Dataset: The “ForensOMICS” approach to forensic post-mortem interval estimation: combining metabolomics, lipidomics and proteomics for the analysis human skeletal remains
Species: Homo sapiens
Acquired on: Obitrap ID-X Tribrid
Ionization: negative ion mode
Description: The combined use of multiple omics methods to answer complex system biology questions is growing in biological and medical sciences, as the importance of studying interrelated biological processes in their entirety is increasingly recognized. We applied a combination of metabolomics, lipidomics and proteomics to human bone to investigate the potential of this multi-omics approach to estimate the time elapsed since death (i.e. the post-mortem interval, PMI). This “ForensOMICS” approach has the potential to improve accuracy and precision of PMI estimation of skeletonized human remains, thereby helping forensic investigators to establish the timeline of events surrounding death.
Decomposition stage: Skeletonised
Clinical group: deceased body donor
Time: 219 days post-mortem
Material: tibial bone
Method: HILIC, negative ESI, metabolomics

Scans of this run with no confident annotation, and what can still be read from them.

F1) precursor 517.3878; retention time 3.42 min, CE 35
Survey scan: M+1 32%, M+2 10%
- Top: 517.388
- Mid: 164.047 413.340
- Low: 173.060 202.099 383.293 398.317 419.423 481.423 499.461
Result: Candidate ion formulas, none certain: C32H53O5- 0.67. The first would be C32H54O5 as [M-H]-. Assuming C32H53O5-: fragments: 413.340 C28H45O2-, 383.293 C26H39O2-, 173.060 C11H9O2-.

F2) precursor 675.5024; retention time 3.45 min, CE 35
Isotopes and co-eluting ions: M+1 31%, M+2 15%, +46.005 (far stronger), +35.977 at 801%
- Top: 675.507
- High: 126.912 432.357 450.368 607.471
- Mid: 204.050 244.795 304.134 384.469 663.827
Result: Best ion formula, uncertain: C38H67N4O6-. This ion alone may not settle the call. Confidence 0.75.
Peak formulas, by exact mass: 204.050 C7H10NO6-; 304.134 C20H18NO2-; 432.357 C26H46N3O2-; 607.471 C35H63N2O6- (C3H4N2 lost); 675.507 C38H67N4O6- (precursor)

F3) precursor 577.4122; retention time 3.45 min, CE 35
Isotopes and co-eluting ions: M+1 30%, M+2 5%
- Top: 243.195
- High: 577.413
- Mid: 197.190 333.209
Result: Best ion formula, uncertain: C31H61O7S-. This ion alone may not settle the call. Confidence 0.54.
Peak formulas, by exact mass: 197.190 C13H25O-; 243.195 C14H27O3-; 333.209 C17H33O4S-; 577.413 C31H61O7S- (precursor)

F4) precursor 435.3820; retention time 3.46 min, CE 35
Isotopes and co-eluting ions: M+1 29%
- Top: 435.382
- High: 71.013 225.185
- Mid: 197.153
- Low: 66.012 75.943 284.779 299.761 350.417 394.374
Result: Best ion formula, uncertain: C28H51O3-. Possibly formed in the source. Confidence 0.62.
Peak formulas, by exact mass: 71.013 C3H3O2-; 197.153 C12H21O2-; 225.185 C14H25O2-; 435.382 C28H51O3- (precursor)

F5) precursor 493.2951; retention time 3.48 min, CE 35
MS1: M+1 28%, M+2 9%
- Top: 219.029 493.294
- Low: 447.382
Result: Candidate ion formulas, none certain: C31H41O5- 0.65. The first would be C31H42O5 as [M-H]-.

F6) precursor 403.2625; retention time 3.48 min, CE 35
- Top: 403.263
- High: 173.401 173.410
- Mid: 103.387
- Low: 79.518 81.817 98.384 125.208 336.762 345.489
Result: Composition C28H35O2-; not identified further. A better scan would help confirm this. Some main peaks are unassigned, so the spectrum may be mixed.

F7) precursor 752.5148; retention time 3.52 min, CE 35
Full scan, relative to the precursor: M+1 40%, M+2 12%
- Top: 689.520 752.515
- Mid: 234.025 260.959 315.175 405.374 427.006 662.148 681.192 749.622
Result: Candidate ion formulas, none certain: C38H74NO13- 0.30.

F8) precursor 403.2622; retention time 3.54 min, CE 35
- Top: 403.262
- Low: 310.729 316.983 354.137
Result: Composition C28H35O2-; not identified further. A better scan would help confirm this. The spectrum may be mixed.

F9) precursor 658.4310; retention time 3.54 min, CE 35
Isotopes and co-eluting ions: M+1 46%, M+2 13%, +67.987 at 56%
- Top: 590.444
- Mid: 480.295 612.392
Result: [M-H+HCOONa]- of C32H65NO6S; a weak lead is CC(C)CCCCCCCCCCCC(O)C(CS(=O)(=O)O)NC(=O)C(O)CCCCCCCCCCC(C)C or something close to it. This ion alone may not settle the call. Confidence 0.51.
Peak formulas, by exact mass: 612.392 C31H59NNaO7S- (C2H6O lost)

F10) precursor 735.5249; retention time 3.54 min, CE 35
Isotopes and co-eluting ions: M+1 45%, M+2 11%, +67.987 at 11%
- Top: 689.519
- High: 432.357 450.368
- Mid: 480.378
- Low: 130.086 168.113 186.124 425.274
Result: Best ion formula, uncertain: C40H71N4O8-. Confidence 0.67.
Peak formulas, by exact mass: 130.086 C6H12NO2-; 168.113 C8H14N3O-; 186.124 C8H16N3O2-; 425.274 C21H37N4O5-; 432.357 C26H46N3O2-; 450.368 C26H48N3O3-; 689.519 C39H69N4O6- (CH2O2 lost)

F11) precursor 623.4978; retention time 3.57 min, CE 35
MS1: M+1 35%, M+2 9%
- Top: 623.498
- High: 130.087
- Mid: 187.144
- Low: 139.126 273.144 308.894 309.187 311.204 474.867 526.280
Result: Candidate ion formulas, none certain: C36H67N2O6- 0.35.

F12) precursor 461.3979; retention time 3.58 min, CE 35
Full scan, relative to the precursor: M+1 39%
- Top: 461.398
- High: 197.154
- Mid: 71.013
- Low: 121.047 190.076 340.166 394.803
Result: Composition C30H53O3-; not identified further. A better scan would help confirm this. Confidence 0.93.
Peak formulas, by exact mass: 71.013 C3H3O2-; 197.154 C12H21O2-; 461.398 C30H53O3- (precursor)

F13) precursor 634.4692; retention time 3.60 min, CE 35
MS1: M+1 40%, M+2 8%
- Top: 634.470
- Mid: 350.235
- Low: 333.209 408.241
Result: Best ion formula, uncertain: C34H68NO7S-. Likely class: Fatty Acyls. Confidence 0.65.
Peak formulas, by exact mass: 350.235 C17H36NO4S-; 408.241 C19H38NO6S-; 634.470 C34H68NO7S- (precursor)

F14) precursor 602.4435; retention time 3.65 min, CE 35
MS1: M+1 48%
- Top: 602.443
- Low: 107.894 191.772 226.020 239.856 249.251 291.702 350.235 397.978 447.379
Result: Best ion formula, uncertain: C33H64NO6S-. A better scan would help confirm this.

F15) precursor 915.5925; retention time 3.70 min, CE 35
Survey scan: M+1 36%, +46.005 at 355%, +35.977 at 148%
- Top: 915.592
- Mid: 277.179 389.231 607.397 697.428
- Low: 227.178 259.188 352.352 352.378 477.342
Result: [M-H]- of C56H84O10; best candidate, uncertain: CC(C)(C)c1cc(CCC(=O)OCC(CO)(COC(=O)CCc2cc(C(C)(C)C)c(O)c(C(C)(C)C)c2)COC(=O)CCc2cc(C(C)(C)C)c(O)c(C(C)(C)C)c2)cc(C(C)(C)C)c1O. This ion alone may not settle the call. Confidence 0.59.
Peak formulas, by exact mass: 227.178 C17H23-; 259.188 C14H27O4-; 277.179 C17H25O3-; 389.231 C23H33O5-; 477.342 C25H49O8-; 607.397 C38H55O6-; 697.428 C41H61O9-; 915.592 C56H83O10- (precursor)
